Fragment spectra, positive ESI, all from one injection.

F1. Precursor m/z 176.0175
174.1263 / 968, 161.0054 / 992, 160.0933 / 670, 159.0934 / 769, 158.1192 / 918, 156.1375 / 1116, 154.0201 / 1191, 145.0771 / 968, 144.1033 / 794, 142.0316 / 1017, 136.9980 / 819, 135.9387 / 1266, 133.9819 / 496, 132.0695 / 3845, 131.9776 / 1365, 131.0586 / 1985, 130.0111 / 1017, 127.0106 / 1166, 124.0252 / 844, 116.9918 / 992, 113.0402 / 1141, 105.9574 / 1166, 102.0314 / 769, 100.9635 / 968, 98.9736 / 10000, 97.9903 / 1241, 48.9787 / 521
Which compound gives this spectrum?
Precursor loses H2S to 142.0316. tR 0.3 min.

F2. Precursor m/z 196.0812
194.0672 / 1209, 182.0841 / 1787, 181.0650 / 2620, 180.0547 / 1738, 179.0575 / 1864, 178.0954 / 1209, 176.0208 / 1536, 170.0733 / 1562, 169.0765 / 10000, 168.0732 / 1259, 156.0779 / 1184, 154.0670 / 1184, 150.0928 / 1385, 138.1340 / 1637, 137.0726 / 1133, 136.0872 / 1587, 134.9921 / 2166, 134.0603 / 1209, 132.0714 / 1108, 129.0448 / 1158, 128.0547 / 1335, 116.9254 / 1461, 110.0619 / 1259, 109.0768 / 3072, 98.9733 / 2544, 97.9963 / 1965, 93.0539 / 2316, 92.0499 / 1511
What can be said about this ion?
Small ions: 110.0619 C6H8NO+, 93.0539 C3H9O3+. tR 0.4 min.

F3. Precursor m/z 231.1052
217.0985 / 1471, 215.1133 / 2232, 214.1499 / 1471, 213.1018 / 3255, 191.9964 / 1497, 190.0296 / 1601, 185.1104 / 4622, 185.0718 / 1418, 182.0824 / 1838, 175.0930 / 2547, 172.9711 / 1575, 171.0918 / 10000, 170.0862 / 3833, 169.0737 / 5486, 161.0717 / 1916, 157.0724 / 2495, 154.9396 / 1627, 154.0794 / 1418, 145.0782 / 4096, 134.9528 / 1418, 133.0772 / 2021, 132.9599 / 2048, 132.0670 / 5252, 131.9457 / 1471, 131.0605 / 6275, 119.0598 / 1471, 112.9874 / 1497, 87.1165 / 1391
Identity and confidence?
Small ions: 87.1165 C6H15+. tR 0.9 min.

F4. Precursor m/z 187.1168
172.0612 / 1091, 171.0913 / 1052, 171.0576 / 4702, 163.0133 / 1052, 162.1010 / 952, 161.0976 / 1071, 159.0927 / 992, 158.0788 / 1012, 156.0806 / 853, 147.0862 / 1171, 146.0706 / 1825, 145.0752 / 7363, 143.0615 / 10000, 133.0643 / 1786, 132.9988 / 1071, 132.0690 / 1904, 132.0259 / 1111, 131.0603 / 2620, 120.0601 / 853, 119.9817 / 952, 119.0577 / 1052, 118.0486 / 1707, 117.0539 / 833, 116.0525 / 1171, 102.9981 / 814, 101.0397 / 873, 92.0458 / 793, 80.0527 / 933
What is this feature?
Unknown. tR 2.5 min.

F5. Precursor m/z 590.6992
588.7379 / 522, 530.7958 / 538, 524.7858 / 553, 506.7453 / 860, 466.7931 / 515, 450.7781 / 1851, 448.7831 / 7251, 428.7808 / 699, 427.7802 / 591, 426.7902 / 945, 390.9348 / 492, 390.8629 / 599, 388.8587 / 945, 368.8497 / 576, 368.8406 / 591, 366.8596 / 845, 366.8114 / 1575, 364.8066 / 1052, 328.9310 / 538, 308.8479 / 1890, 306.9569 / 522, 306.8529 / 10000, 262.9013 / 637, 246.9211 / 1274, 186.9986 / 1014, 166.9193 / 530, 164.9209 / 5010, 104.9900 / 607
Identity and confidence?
Likely inorganic or metal-containing ion. Confidence 0.80. tR 0.3 min.

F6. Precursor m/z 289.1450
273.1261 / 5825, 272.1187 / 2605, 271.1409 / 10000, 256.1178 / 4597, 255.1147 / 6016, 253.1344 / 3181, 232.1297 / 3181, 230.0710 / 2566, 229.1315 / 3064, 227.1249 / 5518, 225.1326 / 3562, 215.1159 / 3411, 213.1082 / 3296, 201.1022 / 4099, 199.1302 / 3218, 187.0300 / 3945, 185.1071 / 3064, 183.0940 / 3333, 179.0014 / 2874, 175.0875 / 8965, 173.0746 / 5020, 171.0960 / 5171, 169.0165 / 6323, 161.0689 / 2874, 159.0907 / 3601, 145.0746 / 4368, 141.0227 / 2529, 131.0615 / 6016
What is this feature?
Precursor loses NH3 to 272.1187, C3H9N to 230.0710, CH2O2 + H2O to 225.1326. tR 1.2 min.

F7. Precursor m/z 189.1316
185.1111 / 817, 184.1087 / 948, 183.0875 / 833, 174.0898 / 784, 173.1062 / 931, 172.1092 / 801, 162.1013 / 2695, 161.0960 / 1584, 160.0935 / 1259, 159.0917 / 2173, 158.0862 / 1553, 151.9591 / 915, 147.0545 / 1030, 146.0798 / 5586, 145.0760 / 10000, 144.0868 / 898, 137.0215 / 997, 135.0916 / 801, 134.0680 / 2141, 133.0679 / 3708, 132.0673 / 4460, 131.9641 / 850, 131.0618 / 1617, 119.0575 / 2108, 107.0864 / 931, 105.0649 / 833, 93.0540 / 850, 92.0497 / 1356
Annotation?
Not annotated. tR 2.8 min.

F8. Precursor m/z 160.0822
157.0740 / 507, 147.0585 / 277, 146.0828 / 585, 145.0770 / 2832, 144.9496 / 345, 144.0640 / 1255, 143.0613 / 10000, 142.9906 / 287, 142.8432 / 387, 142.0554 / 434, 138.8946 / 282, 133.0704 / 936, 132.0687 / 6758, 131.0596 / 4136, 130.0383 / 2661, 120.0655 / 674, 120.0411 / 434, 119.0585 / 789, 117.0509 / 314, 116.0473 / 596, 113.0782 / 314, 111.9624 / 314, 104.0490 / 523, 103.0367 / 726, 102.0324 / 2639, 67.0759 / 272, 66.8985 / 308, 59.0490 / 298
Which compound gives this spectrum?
Ion formula probably C4H10N5O2+. Another ion of the same compound would help confirm this. Some main peaks are unassigned, so the spectrum may be mixed. tR 2.4 min.

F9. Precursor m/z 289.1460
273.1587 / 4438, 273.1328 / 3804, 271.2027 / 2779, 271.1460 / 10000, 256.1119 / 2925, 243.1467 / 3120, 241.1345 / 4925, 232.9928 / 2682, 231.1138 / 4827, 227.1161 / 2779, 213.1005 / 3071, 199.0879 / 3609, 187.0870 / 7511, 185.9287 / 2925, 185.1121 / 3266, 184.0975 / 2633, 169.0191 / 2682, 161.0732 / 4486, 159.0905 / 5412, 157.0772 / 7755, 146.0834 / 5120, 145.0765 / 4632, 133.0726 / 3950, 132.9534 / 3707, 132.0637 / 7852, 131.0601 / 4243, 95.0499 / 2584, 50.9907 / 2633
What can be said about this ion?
Unassigned. tR 2.2 min.

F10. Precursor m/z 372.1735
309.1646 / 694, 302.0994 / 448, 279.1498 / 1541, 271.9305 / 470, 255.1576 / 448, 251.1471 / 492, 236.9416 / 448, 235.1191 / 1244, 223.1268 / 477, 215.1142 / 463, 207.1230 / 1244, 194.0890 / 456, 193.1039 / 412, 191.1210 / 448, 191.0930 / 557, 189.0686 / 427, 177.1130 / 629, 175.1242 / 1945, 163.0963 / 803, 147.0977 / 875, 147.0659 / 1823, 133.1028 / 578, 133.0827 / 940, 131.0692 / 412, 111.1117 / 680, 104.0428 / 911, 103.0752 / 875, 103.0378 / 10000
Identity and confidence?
Formula candidates: C16H26N3O7+, score 0.08. Small ions: 103.0378 C4H7O3+. tR 2.9 min.

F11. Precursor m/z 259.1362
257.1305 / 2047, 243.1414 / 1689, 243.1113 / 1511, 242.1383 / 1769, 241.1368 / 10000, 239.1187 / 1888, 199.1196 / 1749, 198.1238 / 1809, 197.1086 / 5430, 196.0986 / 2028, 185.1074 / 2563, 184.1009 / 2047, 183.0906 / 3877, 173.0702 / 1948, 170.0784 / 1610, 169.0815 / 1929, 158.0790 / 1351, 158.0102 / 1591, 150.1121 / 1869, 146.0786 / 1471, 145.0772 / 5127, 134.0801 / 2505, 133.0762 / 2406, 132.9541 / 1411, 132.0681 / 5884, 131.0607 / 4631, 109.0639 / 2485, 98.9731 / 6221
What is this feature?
Small ions: 150.1121 C6H16NO3+, 134.0801 C5H12NO3+. tR 2.2 min.

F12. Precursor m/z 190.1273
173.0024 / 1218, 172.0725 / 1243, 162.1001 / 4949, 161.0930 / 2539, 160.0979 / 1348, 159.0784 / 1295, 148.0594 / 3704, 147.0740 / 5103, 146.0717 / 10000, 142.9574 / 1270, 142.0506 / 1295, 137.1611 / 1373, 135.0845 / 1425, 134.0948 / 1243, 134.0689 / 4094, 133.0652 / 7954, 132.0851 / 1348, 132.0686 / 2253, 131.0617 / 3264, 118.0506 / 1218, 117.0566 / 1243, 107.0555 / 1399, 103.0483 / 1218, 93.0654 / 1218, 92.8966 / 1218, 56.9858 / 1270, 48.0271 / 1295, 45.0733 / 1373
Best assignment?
Small ions: 103.0483 C3H7N2O2+. tR 2.4 min.

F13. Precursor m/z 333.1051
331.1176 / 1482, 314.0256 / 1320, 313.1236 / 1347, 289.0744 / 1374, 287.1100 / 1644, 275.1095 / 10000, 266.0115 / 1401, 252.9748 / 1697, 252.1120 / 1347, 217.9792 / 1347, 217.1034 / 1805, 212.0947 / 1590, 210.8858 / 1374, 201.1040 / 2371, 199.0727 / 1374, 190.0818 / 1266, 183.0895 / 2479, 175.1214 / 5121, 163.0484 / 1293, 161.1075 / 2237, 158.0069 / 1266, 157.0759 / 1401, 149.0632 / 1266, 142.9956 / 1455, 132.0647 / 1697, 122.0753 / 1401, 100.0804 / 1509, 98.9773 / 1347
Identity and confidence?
Precursor loses C6H8O6 to 157.0759. Small ions: 142.9956 C5H3O5+. tR 2.5 min.

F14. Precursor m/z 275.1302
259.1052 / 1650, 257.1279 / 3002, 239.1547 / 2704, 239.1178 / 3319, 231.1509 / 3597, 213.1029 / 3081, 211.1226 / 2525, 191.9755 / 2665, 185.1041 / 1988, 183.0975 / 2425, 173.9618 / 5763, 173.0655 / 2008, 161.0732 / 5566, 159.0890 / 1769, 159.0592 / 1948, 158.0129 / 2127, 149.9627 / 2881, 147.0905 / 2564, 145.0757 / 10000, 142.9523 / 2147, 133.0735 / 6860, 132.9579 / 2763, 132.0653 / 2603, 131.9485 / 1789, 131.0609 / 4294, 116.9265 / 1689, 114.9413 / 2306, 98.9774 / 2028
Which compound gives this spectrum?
Precursor loses HCl to 239.1547. tR 2.1 min.

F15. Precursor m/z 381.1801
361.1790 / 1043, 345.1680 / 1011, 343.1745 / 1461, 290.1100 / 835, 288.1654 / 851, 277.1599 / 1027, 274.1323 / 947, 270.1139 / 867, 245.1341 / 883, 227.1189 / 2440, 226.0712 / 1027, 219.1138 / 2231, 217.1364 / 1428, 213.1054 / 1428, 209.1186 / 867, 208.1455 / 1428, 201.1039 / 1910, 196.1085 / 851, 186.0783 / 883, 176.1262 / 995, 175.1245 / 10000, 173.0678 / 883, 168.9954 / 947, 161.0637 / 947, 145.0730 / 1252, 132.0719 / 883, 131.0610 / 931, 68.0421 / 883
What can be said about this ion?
Ion formula probably C22H25N2O4+. Confidence 0.59. tR 2.6 min.
Chance of each structure for C22H24N2O4 [M+H]+: COc1ccc(-c2oc(=O)oc2CCN2CCN(c3ccccc3)CC2)cc1 0.19; none of these 0.81
Peak assignments: m/z 175.1245 C11H15N2+; m/z 201.1039 C12H13N2O+; m/z 209.1186 C12H17O3+; m/z 219.1138 C12H15N2O2+; m/z 227.1189 C14H15N2O+; m/z 245.1341 C19H17+; m/z 270.1139 C16H16NO3+; m/z 277.1599 C20H21O+

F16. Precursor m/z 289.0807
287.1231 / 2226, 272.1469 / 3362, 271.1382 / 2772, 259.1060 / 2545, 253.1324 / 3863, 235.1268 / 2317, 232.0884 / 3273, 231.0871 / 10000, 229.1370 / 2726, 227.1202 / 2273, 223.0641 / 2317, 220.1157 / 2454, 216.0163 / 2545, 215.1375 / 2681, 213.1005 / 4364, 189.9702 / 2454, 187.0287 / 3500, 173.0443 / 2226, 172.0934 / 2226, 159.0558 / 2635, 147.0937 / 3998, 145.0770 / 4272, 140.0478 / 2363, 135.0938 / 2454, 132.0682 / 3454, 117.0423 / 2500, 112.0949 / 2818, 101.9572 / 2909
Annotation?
Formula candidates: C10H19NaO6P+, score 0.20. tR 1.0 min.

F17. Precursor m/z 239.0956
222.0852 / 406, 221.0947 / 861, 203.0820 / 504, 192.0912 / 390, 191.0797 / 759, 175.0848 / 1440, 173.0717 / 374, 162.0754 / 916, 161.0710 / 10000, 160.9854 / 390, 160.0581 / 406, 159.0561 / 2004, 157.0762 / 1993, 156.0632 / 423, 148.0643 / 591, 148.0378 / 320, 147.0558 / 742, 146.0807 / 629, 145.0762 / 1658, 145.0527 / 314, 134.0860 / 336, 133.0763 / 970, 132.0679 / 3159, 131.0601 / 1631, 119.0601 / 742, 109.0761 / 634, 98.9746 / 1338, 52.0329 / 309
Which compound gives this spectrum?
Formula candidates: C10H15N4OS+, score 0.09. tR 0.4 min.

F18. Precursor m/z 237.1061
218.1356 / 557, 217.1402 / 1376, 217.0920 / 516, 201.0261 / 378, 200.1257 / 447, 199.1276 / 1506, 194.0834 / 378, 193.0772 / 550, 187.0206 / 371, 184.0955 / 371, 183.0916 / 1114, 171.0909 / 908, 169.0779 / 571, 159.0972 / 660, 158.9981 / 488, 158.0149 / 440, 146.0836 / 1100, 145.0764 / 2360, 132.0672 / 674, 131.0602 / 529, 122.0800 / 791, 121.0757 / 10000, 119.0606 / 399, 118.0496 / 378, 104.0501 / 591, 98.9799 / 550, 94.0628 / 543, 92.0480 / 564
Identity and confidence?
Formula candidates: C12H17N2OS+, score 0.09. tR 1.1 min.

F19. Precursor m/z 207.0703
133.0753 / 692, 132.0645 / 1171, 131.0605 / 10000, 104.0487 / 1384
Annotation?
No annotation. tR 0.9 min.

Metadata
MS platform: impact
Material: sea spray aerosol
Extract: aerosol headspace collection
Method: injection 10 uL
Dataset: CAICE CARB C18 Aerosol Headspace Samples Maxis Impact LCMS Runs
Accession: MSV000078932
